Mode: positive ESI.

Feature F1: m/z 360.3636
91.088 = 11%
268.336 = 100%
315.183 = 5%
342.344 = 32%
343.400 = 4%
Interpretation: Ion formula probably C25H46N+. Much of the strong signal is not assigned to this ion. Retention 571 s.

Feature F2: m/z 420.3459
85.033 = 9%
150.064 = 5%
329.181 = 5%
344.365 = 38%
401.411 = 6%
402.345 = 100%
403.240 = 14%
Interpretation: The ion is C24H47NNaO3+. Another ion of the same compound would help confirm this. Much of the strong signal is not assigned to this ion. Retention 590 s.

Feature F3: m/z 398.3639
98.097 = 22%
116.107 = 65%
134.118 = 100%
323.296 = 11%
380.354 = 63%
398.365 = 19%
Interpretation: Tentatively the lipid FA 18:1 amide of diisopropanolamine (C24H47NO3, [M+H]+). Estimated probability 0.62. Retention 589 s.
Peaks: 98.097 = C6H12N+; 116.107 = C6H14NO+; 134.118 = C6H16NO2+; 323.296 = C21H39O2+ (C3H9NO lost); 380.354 = C24H46NO2+ (H2O lost); 398.365 = precursor

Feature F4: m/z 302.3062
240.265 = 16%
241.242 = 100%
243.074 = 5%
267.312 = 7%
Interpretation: The ion is C18H40NO2+. This scan alone may not settle the call. Retention 550 s.

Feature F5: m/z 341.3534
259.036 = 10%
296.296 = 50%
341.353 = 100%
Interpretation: Tentatively N-[3-(dimethylamino)propyl]hexadecanamide, CCCCCCCCCCCCCCCC(=O)NCCCN(C)C or a related isomer (C21H44N2O, [M+H]+). Likely class: Fatty Acyls. Estimated probability 0.52. Retention 547 s.
Chance of each structure for C21H44N2O [M+H]+: N-[3-(dimethylamino)propyl]hexadecanamide, CCCCCCCCCCCCCCCC(=O)NCCCN(C)C (0.52); not listed (0.48)
Peaks: 296.296 = C19H38NO+ (C2H7N lost); 341.353 = precursor

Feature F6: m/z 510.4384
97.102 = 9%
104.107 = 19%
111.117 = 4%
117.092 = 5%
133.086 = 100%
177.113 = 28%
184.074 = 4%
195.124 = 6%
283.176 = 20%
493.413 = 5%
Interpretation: Tentatively CCCCCCCCCCCCCCCOCCOCCOCCOCCOCCOCCO or a related isomer (C27H56O7, [M+NH4]+). Likely class: Organooxygen compounds. Estimated probability 0.52. Retention 597 s.
Chance of each structure for C27H56O7 [M+NH4]+: CCCCCCCCCCCCCCCOCCOCCOCCOCCOCCOCCO (0.27); not listed (0.73)
Peaks: 97.102 = C7H13+; 111.117 = C8H15+; 117.092 = C6H13O2+; 283.176 = C12H27O7+

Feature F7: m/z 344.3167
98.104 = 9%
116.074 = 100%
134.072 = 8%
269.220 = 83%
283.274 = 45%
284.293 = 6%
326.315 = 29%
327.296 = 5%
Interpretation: The ion is C20H42NO3+. Much of the strong signal is not assigned to this ion. Retention 540 s.

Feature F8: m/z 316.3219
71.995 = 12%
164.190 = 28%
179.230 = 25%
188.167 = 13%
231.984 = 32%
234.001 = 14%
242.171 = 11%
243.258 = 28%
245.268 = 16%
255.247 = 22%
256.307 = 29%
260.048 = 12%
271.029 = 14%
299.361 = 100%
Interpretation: Ion formula probably C19H42NO2+. Much of the strong signal is not assigned to this ion. Retention 536 s.

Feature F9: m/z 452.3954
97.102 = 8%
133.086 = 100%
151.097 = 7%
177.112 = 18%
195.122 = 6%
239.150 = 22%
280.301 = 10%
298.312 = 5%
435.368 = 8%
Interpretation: Tentatively CCCCCCCCCCCCCCOCCOCCOCCOCCOCCO or a related isomer (C24H50O6, [M+NH4]+). Likely class: Organooxygen compounds. Estimated probability 0.52. Retention 555 s.
Chance of each structure for C24H50O6 [M+NH4]+: CCCCCCCCCCCCCCOCCOCCOCCOCCOCCO (0.32); not listed (0.68)
Peaks: 97.102 = C7H13+; 151.097 = C6H15O4+; 239.150 = C10H23O6+; 435.368 = C24H51O6+ (NH3 lost)

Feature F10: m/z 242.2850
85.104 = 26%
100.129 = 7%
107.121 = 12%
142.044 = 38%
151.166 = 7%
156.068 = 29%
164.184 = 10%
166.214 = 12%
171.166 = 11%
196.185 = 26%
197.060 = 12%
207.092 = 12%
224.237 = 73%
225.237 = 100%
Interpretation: Ion formula probably C16H36N+. Much of the strong signal is not assigned to this ion. Retention 545 s.

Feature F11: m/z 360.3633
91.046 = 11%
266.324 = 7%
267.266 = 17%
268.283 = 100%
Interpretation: Ion formula probably C25H46N+. Much of the strong signal is not assigned to this ion. Retention 550 s.

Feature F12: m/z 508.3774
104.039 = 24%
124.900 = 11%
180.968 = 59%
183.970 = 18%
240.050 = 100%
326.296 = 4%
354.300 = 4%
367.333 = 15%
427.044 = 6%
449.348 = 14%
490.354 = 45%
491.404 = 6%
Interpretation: Ion formula probably C26H55NO6P+. Retention 592 s.

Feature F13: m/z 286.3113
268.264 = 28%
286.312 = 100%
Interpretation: Ion formula probably C18H40NO+. This scan alone may not settle the call. Retention 541 s.

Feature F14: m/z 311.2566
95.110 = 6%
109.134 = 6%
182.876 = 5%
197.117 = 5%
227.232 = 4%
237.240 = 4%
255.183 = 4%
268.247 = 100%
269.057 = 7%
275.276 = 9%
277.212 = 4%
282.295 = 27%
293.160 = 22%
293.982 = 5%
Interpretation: Ion formula probably C17H36NaO3+. Another ion of the same compound would help confirm this. Much of the strong signal is not assigned to this ion. Retention 546 s.

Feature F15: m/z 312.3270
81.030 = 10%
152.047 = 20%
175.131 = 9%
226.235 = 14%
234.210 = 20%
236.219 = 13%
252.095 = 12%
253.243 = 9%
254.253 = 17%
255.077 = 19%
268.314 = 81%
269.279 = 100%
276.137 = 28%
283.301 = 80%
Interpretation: Ion formula probably C20H42NO+. Much of the strong signal is not assigned to this ion. Retention 565 s.

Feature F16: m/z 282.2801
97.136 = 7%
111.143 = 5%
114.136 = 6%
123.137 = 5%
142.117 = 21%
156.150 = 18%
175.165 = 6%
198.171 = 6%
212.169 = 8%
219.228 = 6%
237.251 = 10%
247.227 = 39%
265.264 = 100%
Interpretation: Ion formula probably C18H36NO+. Much of the strong signal is not assigned to this ion. Retention 560 s.

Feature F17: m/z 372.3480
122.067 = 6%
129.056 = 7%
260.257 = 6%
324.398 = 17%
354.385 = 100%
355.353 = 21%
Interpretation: Ion formula probably C22H46NO3+. Much of the strong signal is not assigned to this ion. Retention 549 s.

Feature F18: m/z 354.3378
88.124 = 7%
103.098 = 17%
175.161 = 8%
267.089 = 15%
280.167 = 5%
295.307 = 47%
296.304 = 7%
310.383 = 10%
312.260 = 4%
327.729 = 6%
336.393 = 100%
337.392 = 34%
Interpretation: Ion formula probably C22H44NO2+. Much of the strong signal is not assigned to this ion. Retention 533 s.

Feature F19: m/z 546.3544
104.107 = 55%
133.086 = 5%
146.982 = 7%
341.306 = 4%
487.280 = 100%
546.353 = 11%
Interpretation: Probably LPC 18:0, C26H54NO7P, as [M+Na]+. Estimated probability 0.70. Retention 557 s.
Peaks: 104.107 = C5H14NO+; 146.982 = C2H5NaO4P+; 341.306 = C21H41O3+; 487.280 = C23H45NaO7P+ (C3H9N lost); 546.353 = precursor

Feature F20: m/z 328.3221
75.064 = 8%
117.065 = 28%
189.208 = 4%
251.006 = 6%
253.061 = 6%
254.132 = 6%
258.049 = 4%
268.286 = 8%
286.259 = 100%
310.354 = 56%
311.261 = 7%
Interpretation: Ion formula probably C20H42NO2+. Much of the strong signal is not assigned to this ion. Retention 578 s.

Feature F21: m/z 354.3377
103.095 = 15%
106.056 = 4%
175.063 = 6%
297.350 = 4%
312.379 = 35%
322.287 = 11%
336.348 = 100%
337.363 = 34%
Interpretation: Ion formula probably C22H44NO2+. Much of the strong signal is not assigned to this ion. Retention 553 s.

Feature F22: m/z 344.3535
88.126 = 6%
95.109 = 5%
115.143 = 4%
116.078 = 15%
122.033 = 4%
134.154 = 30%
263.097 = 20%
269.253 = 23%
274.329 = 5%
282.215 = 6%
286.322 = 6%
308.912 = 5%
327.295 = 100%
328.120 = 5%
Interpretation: The ion is C21H46NO2+. This scan alone may not settle the call. Much of the strong signal is not assigned to this ion. Retention 597 s.

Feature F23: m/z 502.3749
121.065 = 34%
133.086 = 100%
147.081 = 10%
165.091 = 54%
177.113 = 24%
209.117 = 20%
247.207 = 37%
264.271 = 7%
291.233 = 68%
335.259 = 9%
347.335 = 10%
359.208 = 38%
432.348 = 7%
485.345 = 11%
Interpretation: Tentatively CCCCCCCCCc1ccc(OCCOCCOCCOCCOCCOCCO)cc1 or a related isomer (C27H48O7, [M+NH4]+). Likely class: Benzene and substituted derivatives. Estimated probability 0.51. Retention 548 s.
Chance of each structure for C27H48O7 [M+NH4]+: CCCCCCCCCc1ccc(OCCOCCOCCOCCOCCOCCO)cc1 (0.37); CCCCCCC(C)(C)c1ccc(OCCOCCOCCOCCOCCOCCO)cc1 (0.29); CCC(C)CCC(CC)c1ccc(OCCOCCOCCOCCOCCOCCO)cc1 (0.04); not listed (0.30)
Peaks: 121.065 = C8H9O+; 147.081 = C10H11O+; 165.091 = C10H13O2+; 209.117 = C12H17O3+; 247.207 = C17H27O+; 359.208 = C18H31O7+

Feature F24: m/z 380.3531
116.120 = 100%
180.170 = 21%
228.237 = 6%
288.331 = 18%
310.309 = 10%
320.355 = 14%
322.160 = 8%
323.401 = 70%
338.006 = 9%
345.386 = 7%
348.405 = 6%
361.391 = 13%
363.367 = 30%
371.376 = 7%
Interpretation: The ion is C24H46NO2+. Another ion of the same compound would help confirm this. Retention 594 s.

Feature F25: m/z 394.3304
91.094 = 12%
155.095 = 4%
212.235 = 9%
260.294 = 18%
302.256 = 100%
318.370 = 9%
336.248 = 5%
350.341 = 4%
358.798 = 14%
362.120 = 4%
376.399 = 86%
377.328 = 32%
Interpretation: The ion is C22H45NNaO3+. Another ion of the same compound would help confirm this. Retention 572 s.

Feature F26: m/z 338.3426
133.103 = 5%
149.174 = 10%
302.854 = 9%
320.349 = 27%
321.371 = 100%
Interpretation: Ion formula probably C22H44NO+. This scan alone may not settle the call. Much of the strong signal is not assigned to this ion. Retention 575 s.

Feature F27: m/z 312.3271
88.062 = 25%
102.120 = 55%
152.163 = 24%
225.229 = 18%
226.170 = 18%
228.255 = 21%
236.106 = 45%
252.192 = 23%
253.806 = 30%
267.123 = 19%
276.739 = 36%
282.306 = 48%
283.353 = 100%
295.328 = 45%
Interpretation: Ion formula probably C20H42NO+. This scan alone may not settle the call. Much of the strong signal is not assigned to this ion. Retention 536 s.

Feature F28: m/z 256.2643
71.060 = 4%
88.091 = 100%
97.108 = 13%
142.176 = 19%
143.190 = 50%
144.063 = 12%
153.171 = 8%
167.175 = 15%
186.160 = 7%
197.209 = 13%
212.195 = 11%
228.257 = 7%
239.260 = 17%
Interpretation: Ion formula probably C16H34NO+. This scan alone may not settle the call. Much of the strong signal is not assigned to this ion. Retention 564 s.

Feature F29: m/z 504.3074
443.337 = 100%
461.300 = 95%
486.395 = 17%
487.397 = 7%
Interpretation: Ion formula probably C23H48NNaO7P+. This scan alone may not settle the call. Retention 574 s.

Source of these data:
Species: Homo sapiens
Mass spectrometer: LTQ Orbitrap Velos
Treatment: viral protein M plasmid
Strain: HEK293T
Time: 48 h
Material: cells
Title: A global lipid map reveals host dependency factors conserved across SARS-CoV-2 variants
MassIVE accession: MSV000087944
